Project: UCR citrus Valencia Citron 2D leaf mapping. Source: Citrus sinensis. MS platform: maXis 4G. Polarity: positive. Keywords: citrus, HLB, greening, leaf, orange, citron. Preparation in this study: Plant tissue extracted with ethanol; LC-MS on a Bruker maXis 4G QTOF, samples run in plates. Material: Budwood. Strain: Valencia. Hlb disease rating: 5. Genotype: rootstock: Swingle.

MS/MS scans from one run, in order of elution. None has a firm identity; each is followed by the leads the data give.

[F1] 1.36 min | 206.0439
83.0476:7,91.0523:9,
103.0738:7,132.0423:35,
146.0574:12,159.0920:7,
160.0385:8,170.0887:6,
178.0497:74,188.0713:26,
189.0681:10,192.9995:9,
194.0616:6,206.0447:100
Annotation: Ion C10H8NO4+, likely [M+H]+ of C10H7NO4; structure open. Confidence 0.81.
Candidates for C10H7NO4 [M+H]+, with the chance of each: 34% xanthurenic acid, O=C(O)c1cc(O)c2cccc(O)c2n1; 6% 6-hydroxykynurenic acid, O=C(O)c1cc(=O)c2cc(O)ccc2[nH]1; 60% none of these
Annotated peaks: 91.0523 C7H7+ (C3HNO4 lost); 132.0423 C8H6NO+ (C2H2O3 lost); 160.0385 C9H6NO2+ (CH2O2 lost); 178.0497 C9H8NO3+ (CO lost); 206.0447 C10H8NO4+ (precursor)

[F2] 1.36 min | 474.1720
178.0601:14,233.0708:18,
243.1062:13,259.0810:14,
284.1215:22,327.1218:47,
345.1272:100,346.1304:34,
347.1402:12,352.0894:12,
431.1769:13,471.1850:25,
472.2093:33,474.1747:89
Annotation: Tentatively Folinic acid, Nc1nc(=O)c2c([nH]1)NCC(CNc1ccc(C(=O)NC(CCC(=O)O)C(=O)O)cc1)N2C=O (C20H23N7O7, [M+H]+). Class: Carboxylic acids and derivatives. This scan alone may not settle the call. Confidence 0.69.
Candidates for C20H23N7O7 [M+H]+, with the chance of each: 69% Folinic acid, Nc1nc(=O)c2c([nH]1)NCC(CNc1ccc(C(=O)NC(CCC(=O)O)C(=O)O)cc1)N2C=O; 4% CN1C(=O)c2nc(N)nc(=O)n2CC1CNc1ccc(C(=O)NC(CCC(=O)O)C(=O)O)cc1; 3% 10-Formyltetrahydrofolate, Nc1nc2c(c(=O)[nH]1)NC(CN(C=O)c1ccc(C(=O)NC(CCC(=O)O)C(=O)O)cc1)CN2; 24% none of these
Annotated peaks: 178.0601 C8H8N3O2+; 233.0708 C15H9N2O+; 243.1062 C9H15N4O4+; 345.1272 C15H17N6O4+ (C5H7NO3 lost); 474.1747 C20H24N7O7+ (precursor)

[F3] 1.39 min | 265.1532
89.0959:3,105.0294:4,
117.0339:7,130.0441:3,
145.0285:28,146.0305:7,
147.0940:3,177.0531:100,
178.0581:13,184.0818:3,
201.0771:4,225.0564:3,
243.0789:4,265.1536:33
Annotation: [M+H]+ of C14H20N2O3, probably Feruloylputrescine, COc1cc(C=CC(=O)NCCCCN)ccc1O. Confidence 0.89.
Candidates for C14H20N2O3 [M+H]+, with the chance of each: 89% Feruloylputrescine, COc1cc(C=CC(=O)NCCCCN)ccc1O; 11% none of these
Annotated peaks: 117.0339 C8H5O+ (C6H16N2O2 lost); 145.0285 C9H5O2+ (C5H16N2O lost); 177.0531 C10H9O3+ feruloyl acylium; 265.1536 C14H21N2O3+ (precursor)

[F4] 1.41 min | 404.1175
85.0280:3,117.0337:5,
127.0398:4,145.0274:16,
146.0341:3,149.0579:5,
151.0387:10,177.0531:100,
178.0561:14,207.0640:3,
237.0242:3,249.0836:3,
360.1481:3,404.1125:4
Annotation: [M+NH4]+ of C16H18O11, probably O-Feruloylgalactaric acid, COc1cc(C=CC(=O)OC(C(=O)O)C(O)C(O)C(O)C(=O)O)ccc1O. Confidence 0.78.
Candidates for C16H18O11 [M+NH4]+, with the chance of each: 78% O-Feruloylgalactaric acid, COc1cc(C=CC(=O)OC(C(=O)O)C(O)C(O)C(O)C(=O)O)ccc1O; 22% none of these
Annotated peaks: 117.0337 C8H5O+; 145.0274 C9H5O2+; 149.0579 C9H9O2+; 151.0387 C8H7O3+; 177.0531 C10H9O3+ feruloyl acylium; 404.1125 C16H22NO11+ (precursor)

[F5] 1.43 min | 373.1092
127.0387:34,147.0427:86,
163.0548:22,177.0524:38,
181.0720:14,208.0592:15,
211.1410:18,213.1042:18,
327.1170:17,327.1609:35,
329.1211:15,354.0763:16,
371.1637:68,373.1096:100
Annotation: Best ion formula, uncertain: C14H22NaO10+. This scan alone may not settle the call. Confidence 0.85.
Annotated peaks: 127.0387 C6H7O3+; 147.0427 C9H7O2+; 329.1211 C13H22NaO8+ (CO2 lost); 373.1096 C14H22NaO10+ (precursor)

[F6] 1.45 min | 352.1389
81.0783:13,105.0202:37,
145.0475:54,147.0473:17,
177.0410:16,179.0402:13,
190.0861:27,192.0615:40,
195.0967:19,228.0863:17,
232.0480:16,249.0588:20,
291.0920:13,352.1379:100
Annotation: Ion C17H22NO7+, likely [M+H]+ of C17H21NO7; structure open. This scan alone may not settle the call. Confidence 0.89.
Candidates for C17H21NO7 [M+H]+, with the chance of each: 10% Cn1c(=O)cc(COC2OC(CO)C(O)C(O)C2O)c2ccccc21 (in silico); 7% Cn1c(COC2OC(CO)C(O)C(O)C2O)cc(=O)c2ccccc21 (in silico); 83% none of these
Annotated peaks: 145.0475 C6H9O4+; 190.0861 C11H12NO2+ (C6H10O5 lost); 228.0863 C10H14NO5+ (C7H8O2 lost); 352.1379 C17H22NO7+ (precursor)

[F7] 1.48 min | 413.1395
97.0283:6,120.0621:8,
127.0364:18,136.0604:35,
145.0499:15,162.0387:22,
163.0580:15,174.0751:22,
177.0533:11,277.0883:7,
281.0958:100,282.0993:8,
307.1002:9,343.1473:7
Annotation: [M+H]+ of C15H20N6O8, probably N6-Threonylcarbamoyladenosine, CC(O)C(NC(=O)Nc1ncnc2c1ncn2C1OC(CO)C(O)C1O)C(=O)O. Class: Purine nucleosides. Confidence 0.75.
Candidates for C15H20N6O8 [M+H]+, with the chance of each: 75% N6-Threonylcarbamoyladenosine, CC(O)C(NC(=O)Nc1ncnc2c1ncn2C1OC(CO)C(O)C1O)C(=O)O; 25% none of these
Annotated peaks: 97.0283 C5H5O2+; 163.0580 C6H11O5+; 177.0533 C10H9O3+

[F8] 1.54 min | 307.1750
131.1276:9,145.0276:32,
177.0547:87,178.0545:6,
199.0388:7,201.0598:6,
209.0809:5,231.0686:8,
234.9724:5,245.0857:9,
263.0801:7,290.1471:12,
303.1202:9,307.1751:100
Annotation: Ion C15H23N4O3+, likely [M+H]+ of C15H22N4O3; structure open. Confidence 0.84.
Candidates for C15H22N4O3 [M+H]+, with the chance of each: 20% Feruloyl agmatine, COc1cc(C=CC(=O)NCCCCNC(=N)N)ccc1O; 80% none of these
Annotated peaks: 131.1276 C5H15N4+ (C10H8O3 lost); 145.0276 C9H5O2+ (C6H18N4O lost); 177.0547 C10H9O3+ (C5H14N4 lost); 209.0809 C12H9N4+ (C3H14O3 lost); 290.1471 C15H20N3O3+ (NH3 lost); 307.1751 C15H23N4O3+ (precursor)

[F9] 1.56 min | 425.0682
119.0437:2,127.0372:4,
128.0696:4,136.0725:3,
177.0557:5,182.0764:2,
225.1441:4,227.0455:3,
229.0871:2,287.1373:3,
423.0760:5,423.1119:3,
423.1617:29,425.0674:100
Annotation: Ion formula C16H18NaO12+; adduct and structure open. Another ion of the same compound would help confirm this.

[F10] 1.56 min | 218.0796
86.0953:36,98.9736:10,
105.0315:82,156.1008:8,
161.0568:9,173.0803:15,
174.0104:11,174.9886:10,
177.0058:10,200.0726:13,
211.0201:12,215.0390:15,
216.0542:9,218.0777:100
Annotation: Ion formula C12H12NO3+; adduct and structure open. This scan alone may not settle the call.

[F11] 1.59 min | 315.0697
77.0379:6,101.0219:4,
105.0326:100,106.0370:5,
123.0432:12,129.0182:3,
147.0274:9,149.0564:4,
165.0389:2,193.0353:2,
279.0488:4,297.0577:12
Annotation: Tentatively 2-benzoyloxy-3,4,5-trihydroxyhexanedioic acid, O=C(OC(C(=O)O)C(O)C(O)C(O)C(=O)O)c1ccccc1 (C13H14O9, [M+H]+). Confidence 0.65.
Candidates for C13H14O9 [M+H]+, with the chance of each: 65% 2-benzoyloxy-3,4,5-trihydroxyhexanedioic acid, O=C(OC(C(=O)O)C(O)C(O)C(O)C(=O)O)c1ccccc1; 35% none of these
Annotated peaks: 77.0379 C6H5+; 101.0219 C4H5O3+; 105.0326 C7H5O+; 123.0432 C7H7O2+ (C6H8O7 lost); 147.0274 C5H7O5+ (C8H8O4 lost); 279.0488 C13H11O7+ (2 H2O lost); 297.0577 C13H13O8+ (H2O lost)

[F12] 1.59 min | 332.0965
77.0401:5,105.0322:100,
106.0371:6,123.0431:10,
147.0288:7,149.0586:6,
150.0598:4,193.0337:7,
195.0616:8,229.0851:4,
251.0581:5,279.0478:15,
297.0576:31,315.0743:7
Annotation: Ion C13H18NO9+, likely [M+NH4]+ of C13H14O9; structure open. This scan alone may not settle the call. Confidence 0.93.
Candidates for C13H14O9 [M+NH4]+, with the chance of each: 45% 2-benzoyloxy-3,4,5-trihydroxyhexanedioic acid, O=C(OC(C(=O)O)C(O)C(O)C(O)C(=O)O)c1ccccc1; 4% O=C(OC(C(O)C(=O)O)C(O)C(O)C(=O)O)c1ccccc1 (in silico); 51% none of these
Annotated peaks: 105.0322 C7H5O+; 123.0431 C7H7O2+; 147.0288 C5H7O5+ (C8H11NO4 lost); 149.0586 C9H9O2+ (C4H9NO7 lost); 193.0337 C6H9O7+ (C7H9NO2 lost); 279.0478 C13H11O7+ (2 H2O + NH3 lost); 297.0576 C13H13O8+ (H2O + NH3 lost)

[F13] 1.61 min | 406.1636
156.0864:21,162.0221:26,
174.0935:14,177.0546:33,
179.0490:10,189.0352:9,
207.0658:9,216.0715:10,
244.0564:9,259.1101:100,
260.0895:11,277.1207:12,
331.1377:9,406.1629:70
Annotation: Best ion formula, uncertain: C24H24NO5+. This scan alone may not settle the call. Confidence 0.72.
Annotated peaks: 177.0546 C10H9O3+; 179.0490 C13H7O+; 244.0564 C13H10NO4+ (C11H14O lost); 259.1101 C19H15O+ (C5H9NO4 lost); 260.0895 C14H14NO4+ (C10H10O lost); 277.1207 C19H17O2+ (C5H7NO3 lost); 406.1629 C24H24NO5+ (precursor)

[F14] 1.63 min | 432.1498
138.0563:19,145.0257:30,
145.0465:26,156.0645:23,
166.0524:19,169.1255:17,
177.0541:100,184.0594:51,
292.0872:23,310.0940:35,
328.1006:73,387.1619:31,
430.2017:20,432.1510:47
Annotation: Best ion formula, uncertain: C18H26NO11+. This scan alone may not settle the call. Confidence 0.69.
Annotated peaks: 145.0257 C9H5O2+; 156.0645 C7H10NO3+; 177.0541 C10H9O3+; 184.0594 C8H10NO4+; 292.0872 C7H18NO11+ (C11H8 lost); 328.1006 C14H18NO8+ (C4H8O3 lost); 432.1510 C18H26NO11+ (precursor)

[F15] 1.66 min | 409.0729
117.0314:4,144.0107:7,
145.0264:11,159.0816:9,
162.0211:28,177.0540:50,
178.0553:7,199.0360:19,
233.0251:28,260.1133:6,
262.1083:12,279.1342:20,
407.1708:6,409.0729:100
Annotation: Tentatively O-Feruloylgalactaric acid, COc1cc(C=CC(=O)OC(C(=O)O)C(O)C(O)C(O)C(=O)O)ccc1O (C16H18O11, [M+Na]+). Confidence 0.51.
Candidates for C16H18O11 [M+Na]+, with the chance of each: 51% O-Feruloylgalactaric acid, COc1cc(C=CC(=O)OC(C(=O)O)C(O)C(O)C(O)C(=O)O)ccc1O; 49% none of these
Annotated peaks: 177.0540 C10H9O3+; 233.0251 C6H10NaO8+ (C10H8O3 lost); 409.0729 C16H18NaO11+ (precursor)

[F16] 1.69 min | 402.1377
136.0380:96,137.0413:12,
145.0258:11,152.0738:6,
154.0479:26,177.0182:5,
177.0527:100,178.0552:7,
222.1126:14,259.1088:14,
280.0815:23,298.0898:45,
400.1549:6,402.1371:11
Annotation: Ion C17H24NO10+, likely [M+H]+ of C17H23NO10; structure open. Confidence 0.73.
Candidates for C17H23NO10 [M+H]+, with the chance of each: 16% CC(C)(OC1OC(COC(=O)c2cc(N)ccc2O)C(O)C(O)C1O)C(=O)O (in silico); 3% CC(CC(=O)O)OC1OC(COC(=O)c2cc(N)ccc2O)C(O)C(O)C1O (in silico); 81% none of these
Annotated peaks: 136.0380 C7H6NO2+; 145.0258 C9H5O2+; 154.0479 C7H8NO3+; 177.0182 C9H5O4+; 177.0527 C10H9O3+; 222.1126 C12H16NO3+ (C5H8O7 lost); 280.0815 C13H14NO6+ (C4H10O4 lost); 298.0898 C13H16NO7+ (C4H8O3 lost); 402.1371 C17H24NO10+ (precursor)

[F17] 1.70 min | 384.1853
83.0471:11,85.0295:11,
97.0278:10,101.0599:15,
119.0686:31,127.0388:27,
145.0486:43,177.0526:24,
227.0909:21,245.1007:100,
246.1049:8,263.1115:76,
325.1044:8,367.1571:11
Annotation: Ion C15H30NO10+, likely [M+NH4]+ of C15H26O10; structure open. Confidence 0.97.
Annotated peaks: 83.0471 C5H7O+; 97.0278 C5H5O2+; 101.0599 C5H9O2+; 119.0686 C5H11O3+; 127.0388 C6H7O3+; 145.0486 C6H9O4+; 177.0526 C10H9O3+; 263.1115 C11H19O7+ (C4H11NO3 lost); 367.1571 C15H27O10+ (NH3 lost)

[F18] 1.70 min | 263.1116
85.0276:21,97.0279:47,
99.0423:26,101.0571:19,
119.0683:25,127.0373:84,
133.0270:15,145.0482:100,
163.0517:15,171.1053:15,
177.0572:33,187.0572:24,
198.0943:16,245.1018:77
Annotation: Best ion formula, uncertain: C11H19O7+. Confidence 0.84.
Candidates for C11H18O7 [M+H]+, with the chance of each: 14% CC(=O)OCC1(CO)OC2OC(C)(C)OC2C1O; 11% CC(=O)OC1C(C(O)CO)OC2OC(C)(C)OC21; 75% none of these
Annotated peaks: 85.0276 C4H5O2+ (C7H14O5 lost); 97.0279 C5H5O2+ (C6H14O5 lost); 99.0423 C5H7O2+ (C6H12O5 lost); 119.0683 C5H11O3+ (C6H8O4 lost); 127.0373 C6H7O3+ (C5H12O4 lost); 133.0270 C8H5O2+ (C3H14O5 lost); 145.0482 C6H9O4+ (C5H10O3 lost); 187.0572 C8H11O5+ (C3H8O2 lost); 245.1018 C11H17O6+ (H2O lost)

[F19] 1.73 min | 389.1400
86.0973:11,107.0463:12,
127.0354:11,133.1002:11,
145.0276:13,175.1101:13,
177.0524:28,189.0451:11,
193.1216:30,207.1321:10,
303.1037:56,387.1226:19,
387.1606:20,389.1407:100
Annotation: By mass alone: 86.0973 C5H12N+. Often a marker: 86.0973 (leucine or isoleucine immonium); isomers are possible.

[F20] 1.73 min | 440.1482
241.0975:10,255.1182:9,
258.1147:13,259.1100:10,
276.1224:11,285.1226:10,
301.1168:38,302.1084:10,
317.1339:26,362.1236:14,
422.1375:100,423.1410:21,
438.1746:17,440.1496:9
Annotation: Ranked ion formulas (unconfirmed): C19H26N3O7S+ (88% of fragment height); C21H27ClNO7+ (88% of fragment height). Top candidate: [M+H]+ of C19H25N3O7S. Assuming C19H26N3O7S+: fragment formulas: 422.1375 C19H24N3O6S+, 259.1100 C11H19N2O3S+, 258.1147 C12H20NO3S+. Mass differences fit H2O to 422.1375.

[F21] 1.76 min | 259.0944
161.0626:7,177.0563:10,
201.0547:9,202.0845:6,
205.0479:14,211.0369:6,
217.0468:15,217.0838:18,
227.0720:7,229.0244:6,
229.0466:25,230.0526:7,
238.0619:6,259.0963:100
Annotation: Mass differences fit C2H2O to 217.0838, C3H6 to 217.0468.

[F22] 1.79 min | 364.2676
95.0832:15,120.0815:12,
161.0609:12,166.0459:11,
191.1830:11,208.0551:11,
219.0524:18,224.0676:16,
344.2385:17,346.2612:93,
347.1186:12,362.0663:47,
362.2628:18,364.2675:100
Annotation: Ion formula C18H38NO6+; adduct and structure open. This scan alone may not settle the call.

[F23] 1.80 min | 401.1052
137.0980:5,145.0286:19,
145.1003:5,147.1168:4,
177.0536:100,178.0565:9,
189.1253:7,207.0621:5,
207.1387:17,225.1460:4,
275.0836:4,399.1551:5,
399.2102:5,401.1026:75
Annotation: Ion C17H21O11+, likely [M+H]+ of C17H20O11; structure open. Confidence 0.71.
Annotated peaks: 145.0286 C9H5O2+; 145.1003 C11H13+; 147.1168 C11H15+; 177.0536 C10H9O3+; 189.1253 C13H17O+; 207.0621 C11H11O4+ (C6H10O7 lost); 401.1026 C17H21O11+ (precursor)

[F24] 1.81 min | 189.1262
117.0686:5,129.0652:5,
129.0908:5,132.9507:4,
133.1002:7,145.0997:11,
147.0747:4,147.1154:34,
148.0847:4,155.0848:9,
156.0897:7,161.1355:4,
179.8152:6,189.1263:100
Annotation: Ion C13H17O+, likely [M+H]+ of C13H16O; structure open. Confidence 0.72.
Candidates for C13H16O [M+H]+, with the chance of each: 14% 3-ethyl-8a-methyl-2,3-dihydroazulen-1-one, CCC1CC(=O)C2(C)C=CC=CC=C12; 9% 8-methyl-9-methylidenetricyclo[3.3.3.01,5]undec-7-en-2-one, C=C1CCC23CC=C(C)C12C(=O)CC3; 4% 2,6-dimethyltricyclo[6.3.0.03,6]undeca-1,9-dien-4-one, CC1=C2CC=CC2CC2(C)CC(=O)C12; 73% none of these
Annotated peaks: 117.0686 C9H9+ (C4H8O lost); 133.1002 C10H13+ (C3H4O lost); 145.0997 C11H13+ (C2H4O lost); 147.1154 C11H15+ (C2H2O lost); 155.0848 C12H11+ (CH6O lost); 189.1263 C13H17O+ (precursor)

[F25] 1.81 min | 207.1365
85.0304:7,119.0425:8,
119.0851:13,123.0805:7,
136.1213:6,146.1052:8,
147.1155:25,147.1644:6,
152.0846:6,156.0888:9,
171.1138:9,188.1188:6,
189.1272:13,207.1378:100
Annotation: Ion formula C13H19O2+; adduct and structure open.

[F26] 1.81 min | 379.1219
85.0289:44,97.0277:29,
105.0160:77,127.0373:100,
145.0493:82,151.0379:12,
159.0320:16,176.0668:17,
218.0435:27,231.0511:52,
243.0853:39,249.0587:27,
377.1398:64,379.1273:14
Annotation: Best ion formula, uncertain: C15H23O11+. Confidence 0.69.
Annotated peaks: 85.0289 C4H5O2+; 97.0277 C5H5O2+; 105.0160 C3H5O4+; 127.0373 C6H7O3+; 145.0493 C6H9O4+; 151.0379 C8H7O3+; 243.0853 C11H15O6+ (C4H8O5 lost); 249.0587 C9H13O8+ (C6H10O3 lost)

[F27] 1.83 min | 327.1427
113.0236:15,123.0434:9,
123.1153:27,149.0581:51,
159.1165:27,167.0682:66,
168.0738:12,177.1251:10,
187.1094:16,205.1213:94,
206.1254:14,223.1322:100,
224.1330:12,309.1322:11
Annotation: Best ion formula, uncertain: C16H23O7+. Confidence 0.74.
Annotated peaks: 113.0236 C5H5O3+; 123.0434 C7H7O2+; 123.1153 C9H15+; 149.0581 C9H9O2+ (C7H14O5 lost); 159.1165 C12H15+ (C4H8O7 lost); 167.0682 C9H11O3+ (C7H12O4 lost); 177.1251 C12H17O+ (C4H6O6 lost); 187.1094 C13H15O+ (C3H8O6 lost); 205.1213 C13H17O2+ (C3H6O5 lost); 223.1322 C13H19O3+ (C3H4O4 lost); 309.1322 C16H21O6+ (H2O lost)

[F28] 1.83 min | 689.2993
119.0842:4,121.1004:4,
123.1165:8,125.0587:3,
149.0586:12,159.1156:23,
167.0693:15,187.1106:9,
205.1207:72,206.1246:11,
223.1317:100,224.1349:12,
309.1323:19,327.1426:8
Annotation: Best ion formula, uncertain: C32H49O16+. Confidence 0.62.
Annotated peaks: 119.0842 C9H11+; 121.1004 C9H13+; 123.1165 C9H15+; 149.0586 C9H9O2+; 159.1156 C12H15+; 167.0693 C9H11O3+; 187.1106 C13H15O+; 205.1207 C13H17O2+; 223.1317 C13H19O3+; 309.1323 C16H21O6+; 327.1426 C16H23O7+

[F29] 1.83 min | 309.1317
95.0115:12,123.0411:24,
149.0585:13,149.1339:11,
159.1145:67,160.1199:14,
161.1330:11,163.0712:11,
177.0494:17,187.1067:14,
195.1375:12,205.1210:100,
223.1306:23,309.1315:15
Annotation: Best ion formula, uncertain: C16H21O6+. This scan alone may not settle the call. Confidence 0.79.
Annotated peaks: 95.0115 C5H3O2+; 149.0585 C9H9O2+ (C7H12O4 lost); 159.1145 C12H15+ (C4H6O6 lost); 161.1330 C12H17+ (C4H4O6 lost); 195.1375 C12H19O2+ (C4H2O4 lost); 205.1210 C13H17O2+ (C3H4O4 lost); 223.1306 C13H19O3+ (C3H2O3 lost); 309.1315 C16H21O6+ (precursor)
